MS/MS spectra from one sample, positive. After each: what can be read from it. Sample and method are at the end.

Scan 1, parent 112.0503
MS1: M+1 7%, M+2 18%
{67.0296; 124 (C3H3N2+ (loss of CH3NO)) | 68.0499; 188 | 69.0449; 225 (C3H5N2+ (loss of HNCO)) | 94.0402; 171 (C4H4N3+ (loss of H2O)) | 95.0243; 530 (C4H3N2O+ (loss of NH3)) | 95.0608; 321 | 98.1131; 125 | 112.0508; 999 (C4H6N3O+ (precursor))}
Annotation?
Likely Cytosine, N=c1ccnc(O)[nH]1 (C4H5N3O, [M+H]+). Retention time: 21.5 min. Collision energy 53.
Structure candidates for C4H5N3O [M+H]+, most likely first: 0.74 Cytosine, N=c1ccnc(O)[nH]1; 0.26 not listed

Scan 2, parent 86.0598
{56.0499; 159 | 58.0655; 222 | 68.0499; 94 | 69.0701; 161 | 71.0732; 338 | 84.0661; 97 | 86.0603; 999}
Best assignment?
Likely formula C4H7NO ([M+H]+, ion C4H8NO+). The spectrum may be mixed. Retention time: 19.6 min. Collision energy 53.

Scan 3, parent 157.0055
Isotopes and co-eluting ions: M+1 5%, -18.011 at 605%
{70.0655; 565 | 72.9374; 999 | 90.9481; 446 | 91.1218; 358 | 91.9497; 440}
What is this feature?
Reads as inorganic or metal-containing ion. Retention time: 23.0 min. Collision energy 53.

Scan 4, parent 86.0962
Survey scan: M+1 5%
{58.0656; 325 (C3H8N+ (loss of C2H4)) | 69.0703; 203 (C5H9+ (loss of NH3)) | 70.9607; 138 | 71.0732; 414 | 86.0967; 999 (C5H12N+ (precursor))}
Annotation?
Likely formula C5H11N ([M+H]+, ion C5H12N+). Retention time: 21.6 min. Collision energy 53.
Structure candidates, most likely first: 0.04 cyclopropyl-methanidyl-methylazanium, [CH2-][NH+](C)C1CC1 as [M+H]+; 0.04 1,1,2-trimethylaziridin-1-ium, CC1C[N+]1(C)C as [M]+; 0.03 3-methylbut-1-en-2-amine, C=C(N)C(C)C as [M+H]+ (in silico); 0.89 not listed

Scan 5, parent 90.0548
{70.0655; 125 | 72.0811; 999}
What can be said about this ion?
Composition C3H8NO2+; not identified further. Much of the strong signal is not assigned to this ion. The spectrum may be mixed. Retention time: 20.6 min. Collision energy 53.

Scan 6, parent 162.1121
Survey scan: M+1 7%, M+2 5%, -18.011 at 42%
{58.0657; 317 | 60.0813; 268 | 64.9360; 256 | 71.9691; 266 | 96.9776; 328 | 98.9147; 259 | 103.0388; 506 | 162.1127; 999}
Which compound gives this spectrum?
Composition C7H16NO3+; not identified further. Retention time: 21.2 min. Collision energy 53.

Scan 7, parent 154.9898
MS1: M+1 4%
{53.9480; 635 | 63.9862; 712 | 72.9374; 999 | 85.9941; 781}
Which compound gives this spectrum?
Reads as inorganic or metal-containing ion. Retention time: 19.8 min. Collision energy 53.

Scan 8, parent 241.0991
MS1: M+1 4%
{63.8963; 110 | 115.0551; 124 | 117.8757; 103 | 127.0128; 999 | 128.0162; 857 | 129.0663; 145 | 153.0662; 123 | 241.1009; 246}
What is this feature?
No confident match or formula. Retention time: 22.0 min. Collision energy 53.

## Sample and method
Organism or sample type: Rattus norvegicus
Acquired on: Thermo Q Exactive Orbitrap
Study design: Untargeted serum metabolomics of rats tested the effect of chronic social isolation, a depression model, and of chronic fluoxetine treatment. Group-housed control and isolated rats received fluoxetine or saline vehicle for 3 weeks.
Material: serum
Time: 3 weeks treatment
Treatment: vehicle (saline)
Health: control (group housed)
Sample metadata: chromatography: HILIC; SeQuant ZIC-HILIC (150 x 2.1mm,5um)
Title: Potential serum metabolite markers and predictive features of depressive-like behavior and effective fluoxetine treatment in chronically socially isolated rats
